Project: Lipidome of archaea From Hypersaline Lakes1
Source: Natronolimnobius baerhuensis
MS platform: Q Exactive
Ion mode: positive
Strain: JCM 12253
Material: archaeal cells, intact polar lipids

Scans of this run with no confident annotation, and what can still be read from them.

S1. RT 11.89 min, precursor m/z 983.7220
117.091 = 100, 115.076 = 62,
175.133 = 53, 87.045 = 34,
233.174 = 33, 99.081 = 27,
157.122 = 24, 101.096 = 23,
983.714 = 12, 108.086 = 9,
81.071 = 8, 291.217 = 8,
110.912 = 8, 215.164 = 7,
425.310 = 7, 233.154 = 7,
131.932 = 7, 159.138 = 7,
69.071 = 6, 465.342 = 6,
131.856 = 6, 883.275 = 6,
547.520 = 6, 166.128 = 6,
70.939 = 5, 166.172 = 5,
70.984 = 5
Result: By mass alone: 159.138 C9H19O2+, 117.091 C6H13O2+, 115.076 C6H11O2+, 101.096 C6H13O+, 99.081 C6H11O+, 87.045 C4H7O2+, 81.071 C6H9+.

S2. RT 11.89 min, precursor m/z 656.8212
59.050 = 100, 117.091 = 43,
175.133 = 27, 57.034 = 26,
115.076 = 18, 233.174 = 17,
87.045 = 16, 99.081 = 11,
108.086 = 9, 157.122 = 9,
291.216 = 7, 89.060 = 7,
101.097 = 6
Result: By mass alone: 117.091 C6H13O2+, 115.076 C6H11O2+, 101.097 C6H13O+, 99.081 C6H11O+, 89.060 C4H9O2+, 87.045 C4H7O2+.

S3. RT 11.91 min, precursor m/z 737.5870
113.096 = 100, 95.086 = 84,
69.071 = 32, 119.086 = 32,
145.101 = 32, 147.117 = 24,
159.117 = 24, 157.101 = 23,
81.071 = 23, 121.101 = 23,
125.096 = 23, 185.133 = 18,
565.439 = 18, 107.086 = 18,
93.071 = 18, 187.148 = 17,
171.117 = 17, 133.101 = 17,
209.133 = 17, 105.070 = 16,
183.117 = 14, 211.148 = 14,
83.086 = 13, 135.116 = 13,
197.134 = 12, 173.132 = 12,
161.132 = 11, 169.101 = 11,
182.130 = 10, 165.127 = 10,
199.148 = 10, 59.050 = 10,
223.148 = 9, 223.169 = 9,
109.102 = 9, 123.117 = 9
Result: By mass alone: 171.117 C13H15+, 147.117 C11H15+, 145.101 C11H13+, 133.101 C10H13+, 125.096 C8H13O+, 123.117 C9H15+, 121.101 C9H13+, 119.086 C9H11+, 113.096 C7H13O+, 109.102 C8H13+, 107.086 C8H11+, 105.070 C8H9+, 95.086 C7H11+, 93.071 C7H9+, 83.086 C6H11+, 81.071 C6H9+, 69.071 C5H9+.

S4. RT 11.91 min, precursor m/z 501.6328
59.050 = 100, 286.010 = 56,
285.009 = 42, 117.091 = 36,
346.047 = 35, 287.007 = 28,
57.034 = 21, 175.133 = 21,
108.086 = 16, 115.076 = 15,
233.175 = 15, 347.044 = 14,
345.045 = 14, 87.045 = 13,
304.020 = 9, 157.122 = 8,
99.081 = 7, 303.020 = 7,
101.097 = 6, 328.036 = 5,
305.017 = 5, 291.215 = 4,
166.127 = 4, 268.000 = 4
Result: By mass alone: 117.091 C6H13O2+, 115.076 C6H11O2+, 101.097 C6H13O+, 99.081 C6H11O+, 87.045 C4H7O2+.

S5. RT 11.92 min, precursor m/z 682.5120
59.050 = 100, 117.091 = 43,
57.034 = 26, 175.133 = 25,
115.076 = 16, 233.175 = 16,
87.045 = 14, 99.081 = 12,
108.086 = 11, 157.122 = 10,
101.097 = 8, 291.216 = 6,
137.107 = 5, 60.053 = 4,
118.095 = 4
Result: By mass alone: 117.091 C6H13O2+, 115.076 C6H11O2+, 101.097 C6H13O+, 99.081 C6H11O+, 87.045 C4H7O2+.

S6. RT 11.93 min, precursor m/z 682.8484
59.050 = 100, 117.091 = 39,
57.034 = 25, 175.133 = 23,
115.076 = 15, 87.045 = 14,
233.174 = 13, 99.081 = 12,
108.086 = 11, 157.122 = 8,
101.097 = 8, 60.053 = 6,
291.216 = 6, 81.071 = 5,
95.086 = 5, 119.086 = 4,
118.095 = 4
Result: By mass alone: 117.091 C6H13O2+, 115.076 C6H11O2+, 101.097 C6H13O+, 99.081 C6H11O+, 95.086 C7H11+, 87.045 C4H7O2+, 81.071 C6H9+.

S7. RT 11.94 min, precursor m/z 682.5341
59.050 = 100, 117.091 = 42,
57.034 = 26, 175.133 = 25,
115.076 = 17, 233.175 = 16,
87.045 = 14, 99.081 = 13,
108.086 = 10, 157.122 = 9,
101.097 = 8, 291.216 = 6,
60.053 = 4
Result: By mass alone: 117.091 C6H13O2+, 115.076 C6H11O2+, 101.097 C6H13O+, 99.081 C6H11O+, 87.045 C4H7O2+.

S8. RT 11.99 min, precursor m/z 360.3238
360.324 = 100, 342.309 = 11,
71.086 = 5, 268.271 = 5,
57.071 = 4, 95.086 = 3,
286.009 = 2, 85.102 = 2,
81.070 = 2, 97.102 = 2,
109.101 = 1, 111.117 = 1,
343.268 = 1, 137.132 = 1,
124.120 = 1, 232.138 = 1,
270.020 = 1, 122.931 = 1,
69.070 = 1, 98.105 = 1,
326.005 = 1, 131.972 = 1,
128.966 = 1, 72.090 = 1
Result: By mass alone: 111.117 C8H15+, 97.102 C7H13+, 95.086 C7H11+, 85.102 C6H13+, 81.070 C6H9+, 69.070 C5H9+.

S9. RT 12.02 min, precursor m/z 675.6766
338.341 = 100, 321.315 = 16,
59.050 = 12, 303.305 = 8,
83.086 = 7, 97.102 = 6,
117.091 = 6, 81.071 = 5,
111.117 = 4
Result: Composition C44H87N2O2+; not identified further.

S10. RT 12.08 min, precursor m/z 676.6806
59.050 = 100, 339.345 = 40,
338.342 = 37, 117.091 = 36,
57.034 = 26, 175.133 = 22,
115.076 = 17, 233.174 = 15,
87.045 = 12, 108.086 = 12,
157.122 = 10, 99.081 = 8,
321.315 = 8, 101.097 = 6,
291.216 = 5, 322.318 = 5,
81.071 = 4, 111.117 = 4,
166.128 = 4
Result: Composition C44H87N2O2+; not identified further. What was isolated is the M+1 isotope of that ion.

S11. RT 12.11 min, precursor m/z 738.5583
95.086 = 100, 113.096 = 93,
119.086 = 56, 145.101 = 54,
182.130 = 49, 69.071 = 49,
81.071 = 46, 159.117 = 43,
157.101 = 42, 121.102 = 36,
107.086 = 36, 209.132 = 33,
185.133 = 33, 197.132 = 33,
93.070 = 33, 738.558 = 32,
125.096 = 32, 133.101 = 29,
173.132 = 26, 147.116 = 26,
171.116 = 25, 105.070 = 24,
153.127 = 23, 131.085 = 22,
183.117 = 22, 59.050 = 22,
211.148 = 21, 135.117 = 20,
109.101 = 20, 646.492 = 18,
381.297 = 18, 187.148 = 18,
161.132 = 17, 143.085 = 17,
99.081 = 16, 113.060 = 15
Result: By mass alone: 159.117 C12H15+, 157.101 C12H13+, 145.101 C11H13+, 133.101 C10H13+, 121.102 C9H13+, 119.086 C9H11+, 113.096 C7H13O+, 113.060 C6H9O2+, 109.101 C8H13+, 107.086 C8H11+, 105.070 C8H9+, 99.081 C6H11O+, 95.086 C7H11+, 93.070 C7H9+, 81.071 C6H9+.

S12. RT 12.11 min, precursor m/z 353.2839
69.071 = 100 C5H9+, 133.101 = 45 C10H13+,
353.285 = 42 C25H37O+ precursor, 121.101 = 41 C9H13+,
145.101 = 40 C11H13+, 107.086 = 38 C8H11+,
159.117 = 37 C12H15+, 93.070 = 36 C7H9+,
81.070 = 35 C6H9+, 95.086 = 34 C7H11+,
119.086 = 34 C9H11+, 199.148 = 29,
157.101 = 28 C12H13+, 147.117 = 28 C11H15+,
210.169 = 27, 283.224 = 26,
173.132 = 22 C13H17+, 123.117 = 22 C9H15+,
213.164 = 22, 171.117 = 20 C13H15+,
109.101 = 20 C8H13+, 185.132 = 19 C14H17+,
177.145 = 19, 146.109 = 19 C11H14+•,
197.132 = 18 C15H17+, 105.070 = 18 C8H9+,
113.096 = 18 C7H13O+, 135.117 = 16 C10H15+,
223.177 = 15, 139.111 = 15,
225.164 = 14 C17H21+, 187.148 = 14,
211.148 = 13 C16H19+, 183.117 = 13 C14H15+,
212.156 = 12 C16H20+•, 83.086 = 12 C6H11+
Result: Ion formula probably C25H37O+.

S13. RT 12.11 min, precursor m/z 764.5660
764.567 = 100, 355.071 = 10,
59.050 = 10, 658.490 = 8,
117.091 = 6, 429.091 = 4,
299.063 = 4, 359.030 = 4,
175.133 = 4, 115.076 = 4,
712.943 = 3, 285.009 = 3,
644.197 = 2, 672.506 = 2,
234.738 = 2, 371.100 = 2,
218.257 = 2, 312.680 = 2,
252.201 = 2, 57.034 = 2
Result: By mass alone: 117.091 C6H13O2+, 115.076 C6H11O2+, 57.034 C3H5O+.

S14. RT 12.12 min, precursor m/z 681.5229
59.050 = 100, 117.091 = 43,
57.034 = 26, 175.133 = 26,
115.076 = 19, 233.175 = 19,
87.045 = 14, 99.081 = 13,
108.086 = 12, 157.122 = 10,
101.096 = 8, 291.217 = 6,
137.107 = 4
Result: By mass alone: 117.091 C6H13O2+, 115.076 C6H11O2+, 101.096 C6H13O+, 99.081 C6H11O+, 87.045 C4H7O2+.

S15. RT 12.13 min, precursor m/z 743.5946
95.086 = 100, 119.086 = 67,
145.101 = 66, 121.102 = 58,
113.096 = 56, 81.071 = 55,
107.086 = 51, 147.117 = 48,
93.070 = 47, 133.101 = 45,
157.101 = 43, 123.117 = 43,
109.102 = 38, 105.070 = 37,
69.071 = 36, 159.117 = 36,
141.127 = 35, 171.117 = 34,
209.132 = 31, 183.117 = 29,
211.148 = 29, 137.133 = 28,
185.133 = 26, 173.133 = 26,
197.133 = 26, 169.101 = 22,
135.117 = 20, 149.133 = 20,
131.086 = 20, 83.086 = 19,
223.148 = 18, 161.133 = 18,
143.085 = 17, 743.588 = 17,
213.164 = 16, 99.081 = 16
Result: By mass alone: 173.133 C13H17+, 161.133 C12H17+, 159.117 C12H15+, 149.133 C11H17+, 147.117 C11H15+, 145.101 C11H13+, 137.133 C10H17+, 133.101 C10H13+, 131.086 C10H11+, 123.117 C9H15+, 121.102 C9H13+, 119.086 C9H11+, 113.096 C7H13O+, 109.102 C8H13+, 107.086 C8H11+, 105.070 C8H9+, 99.081 C6H11O+, 95.086 C7H11+, 93.070 C7H9+, 83.086 C6H11+, 81.071 C6H9+, 69.071 C5H9+.

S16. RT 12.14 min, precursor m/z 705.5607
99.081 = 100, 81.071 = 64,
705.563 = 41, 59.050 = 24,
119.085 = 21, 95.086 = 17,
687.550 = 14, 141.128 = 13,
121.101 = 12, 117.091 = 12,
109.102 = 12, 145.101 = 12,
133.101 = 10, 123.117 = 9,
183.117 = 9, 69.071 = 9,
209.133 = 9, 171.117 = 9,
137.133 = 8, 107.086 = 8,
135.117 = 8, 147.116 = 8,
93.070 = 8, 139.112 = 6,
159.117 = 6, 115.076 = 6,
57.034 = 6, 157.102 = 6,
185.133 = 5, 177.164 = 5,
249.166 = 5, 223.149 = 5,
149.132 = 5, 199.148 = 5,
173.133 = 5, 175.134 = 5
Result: Formula candidates: C50H73O2+ (score 0.82, explains 79%). Top candidate: [M+H]+ of C50H72O2. If C50H73O2+: assigned ions: 249.166 C19H21+, 223.149 C17H19+, 209.133 C16H17+, 185.133 C14H17+, 183.117 C14H15+, 177.164 C13H21+, 173.133 C13H17+, 171.117 C13H15+, 159.117 C12H15+, 157.102 C12H13+, 149.132 C11H17+, 147.116 C11H15+, 145.101 C11H13+, 141.128 C9H17O+, 139.112 C9H15O+, 137.133 C10H17+, 135.117 C10H15+, 133.101 C10H13+, 123.117 C9H15+, 121.101 C9H13+, 119.085 C9H11+, 117.091 C6H13O2+, 115.076 C6H11O2+, 109.102 C8H13+, 107.086 C8H11+, 99.081 C6H11O+, 95.086 C7H11+, 93.070 C7H9+, 81.071 C6H9+, 69.071 C5H9+, 59.050 C3H7O+, 57.034 C3H5O+.
